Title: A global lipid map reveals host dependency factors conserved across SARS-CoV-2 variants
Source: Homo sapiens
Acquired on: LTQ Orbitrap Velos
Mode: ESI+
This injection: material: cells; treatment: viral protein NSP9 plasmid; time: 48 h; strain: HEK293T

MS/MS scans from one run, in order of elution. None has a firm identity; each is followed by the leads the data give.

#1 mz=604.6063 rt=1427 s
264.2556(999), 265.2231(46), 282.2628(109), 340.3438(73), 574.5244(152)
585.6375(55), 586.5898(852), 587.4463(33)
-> The ion is C40H78NO2+. This scan alone may not settle the call. Some main peaks are unassigned, so the spectrum may be mixed.

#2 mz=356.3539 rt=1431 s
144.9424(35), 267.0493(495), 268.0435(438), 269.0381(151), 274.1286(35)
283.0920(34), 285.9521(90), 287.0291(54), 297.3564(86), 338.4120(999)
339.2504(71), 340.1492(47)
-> Tentative composition C22H46NO2+. Some main peaks are unassigned, so the spectrum may be mixed.

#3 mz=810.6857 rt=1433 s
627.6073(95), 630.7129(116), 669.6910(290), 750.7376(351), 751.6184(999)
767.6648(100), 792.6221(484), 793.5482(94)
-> Tentative composition C48H92NO8+. This scan alone may not settle the call. Some main peaks are unassigned, so the spectrum may be mixed.

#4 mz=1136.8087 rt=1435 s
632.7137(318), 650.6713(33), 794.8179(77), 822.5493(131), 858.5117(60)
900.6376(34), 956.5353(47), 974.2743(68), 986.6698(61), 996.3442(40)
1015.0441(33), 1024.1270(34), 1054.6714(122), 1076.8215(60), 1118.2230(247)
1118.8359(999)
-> Tentative composition C60H114NO18+. This scan alone may not settle the call. Some main peaks are unassigned, so the spectrum may be mixed.

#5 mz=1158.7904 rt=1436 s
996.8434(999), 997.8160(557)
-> Tentative composition C60H113NNaO18+. This ion alone may not settle the call.

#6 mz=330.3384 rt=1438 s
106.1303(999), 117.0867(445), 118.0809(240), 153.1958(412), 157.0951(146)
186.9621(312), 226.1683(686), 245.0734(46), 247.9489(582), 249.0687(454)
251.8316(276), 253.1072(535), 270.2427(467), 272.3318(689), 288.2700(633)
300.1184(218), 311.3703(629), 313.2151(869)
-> Tentative composition C20H44NO2+. Some main peaks are unassigned, so the spectrum may be mixed.

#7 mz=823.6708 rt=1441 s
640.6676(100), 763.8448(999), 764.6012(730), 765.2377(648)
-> The ion is C46H93N2NaO6P+. This scan alone may not settle the call. Some main peaks are unassigned, so the spectrum may be mixed.

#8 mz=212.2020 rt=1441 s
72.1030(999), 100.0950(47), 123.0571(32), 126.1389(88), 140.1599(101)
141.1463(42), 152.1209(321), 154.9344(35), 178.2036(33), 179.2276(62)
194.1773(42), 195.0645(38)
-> Tentative composition C13H26NO+. This scan alone may not settle the call. Some main peaks are unassigned, so the spectrum may be mixed.

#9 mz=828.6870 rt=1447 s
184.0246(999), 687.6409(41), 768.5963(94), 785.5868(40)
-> Tentative composition C48H95NO7P+. This scan alone may not settle the call.

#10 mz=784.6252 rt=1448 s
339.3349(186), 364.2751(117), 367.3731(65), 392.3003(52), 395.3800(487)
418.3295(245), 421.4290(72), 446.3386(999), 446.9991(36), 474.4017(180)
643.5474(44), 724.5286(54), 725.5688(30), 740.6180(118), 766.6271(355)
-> Tentative composition C45H87NO7P+. This scan alone may not settle the call.

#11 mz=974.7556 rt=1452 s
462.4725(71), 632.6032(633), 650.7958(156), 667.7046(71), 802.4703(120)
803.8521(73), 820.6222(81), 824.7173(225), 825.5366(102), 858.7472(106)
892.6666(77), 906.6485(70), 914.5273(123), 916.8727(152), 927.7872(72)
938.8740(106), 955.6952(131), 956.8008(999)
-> Tentative composition C54H104NO13+. This scan alone may not settle the call.

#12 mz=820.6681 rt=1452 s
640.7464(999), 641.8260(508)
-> Tentative composition C47H91NNaO8+. This ion alone may not settle the call.

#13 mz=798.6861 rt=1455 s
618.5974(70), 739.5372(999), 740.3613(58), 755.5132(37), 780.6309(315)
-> Tentative composition C47H92NO8+. This scan alone may not settle the call. Some main peaks are unassigned, so the spectrum may be mixed.

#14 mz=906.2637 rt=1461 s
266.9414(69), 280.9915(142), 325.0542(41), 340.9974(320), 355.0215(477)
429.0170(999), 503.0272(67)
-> Reads as siloxane background ion. This scan alone may not settle the call. Confidence 0.93.

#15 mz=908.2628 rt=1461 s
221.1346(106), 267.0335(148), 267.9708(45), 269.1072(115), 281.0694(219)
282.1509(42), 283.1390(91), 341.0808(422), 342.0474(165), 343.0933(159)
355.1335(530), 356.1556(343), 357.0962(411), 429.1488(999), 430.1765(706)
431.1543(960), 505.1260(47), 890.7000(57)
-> Reads as siloxane background ion. This scan alone may not settle the call. Confidence 0.93.

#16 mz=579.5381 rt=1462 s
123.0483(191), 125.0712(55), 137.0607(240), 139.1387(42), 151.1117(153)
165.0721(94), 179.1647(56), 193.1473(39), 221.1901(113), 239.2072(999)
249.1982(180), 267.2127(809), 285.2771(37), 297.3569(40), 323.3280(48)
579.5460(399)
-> The ion is C37H71O4+. This scan alone may not settle the call.

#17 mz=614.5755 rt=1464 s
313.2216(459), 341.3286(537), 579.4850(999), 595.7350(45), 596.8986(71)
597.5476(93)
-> Tentative composition C37H76NO5+. This scan alone may not settle the call.

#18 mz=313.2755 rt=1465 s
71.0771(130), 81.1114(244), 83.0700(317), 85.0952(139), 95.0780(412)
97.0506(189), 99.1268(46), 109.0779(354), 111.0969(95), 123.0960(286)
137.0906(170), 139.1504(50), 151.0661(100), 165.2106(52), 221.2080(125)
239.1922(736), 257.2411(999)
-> Tentative composition C19H37O3+. This scan alone may not settle the call. Some main peaks are unassigned, so the spectrum may be mixed.

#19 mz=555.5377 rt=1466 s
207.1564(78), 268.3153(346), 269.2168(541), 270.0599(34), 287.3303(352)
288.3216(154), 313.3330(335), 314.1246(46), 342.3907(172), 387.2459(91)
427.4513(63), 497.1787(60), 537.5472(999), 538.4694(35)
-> Tentative composition C35H71O4+. This ion alone may not settle the call. Some main peaks are unassigned, so the spectrum may be mixed.

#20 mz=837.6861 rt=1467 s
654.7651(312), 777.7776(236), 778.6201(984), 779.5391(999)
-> Tentative composition C47H95N2NaO6P+. Some main peaks are unassigned, so the spectrum may be mixed.

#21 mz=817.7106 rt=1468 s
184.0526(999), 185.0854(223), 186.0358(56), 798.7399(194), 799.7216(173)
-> Tentative composition C47H96N2O6P+. The selected precursor is its M+2 isotope peak. Confidence 0.52.

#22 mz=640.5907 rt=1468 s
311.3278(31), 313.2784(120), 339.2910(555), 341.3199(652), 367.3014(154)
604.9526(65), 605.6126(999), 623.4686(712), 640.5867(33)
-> Tentative composition C39H78NO5+. Some main peaks are unassigned, so the spectrum may be mixed.

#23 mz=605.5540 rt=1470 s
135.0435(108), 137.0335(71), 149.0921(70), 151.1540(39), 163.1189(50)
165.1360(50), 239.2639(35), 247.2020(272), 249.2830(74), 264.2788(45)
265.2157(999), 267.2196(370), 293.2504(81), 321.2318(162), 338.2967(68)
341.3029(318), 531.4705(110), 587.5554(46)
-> The ion is C39H73O4+. This scan alone may not settle the call.

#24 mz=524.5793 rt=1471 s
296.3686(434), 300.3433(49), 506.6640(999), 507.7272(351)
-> Tentative composition C35H74NO+. This scan alone may not settle the call.

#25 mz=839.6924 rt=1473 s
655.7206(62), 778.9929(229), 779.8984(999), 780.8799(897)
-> Tentative composition C47H95N2NaO6P+. The selected precursor is its M+2 isotope peak.
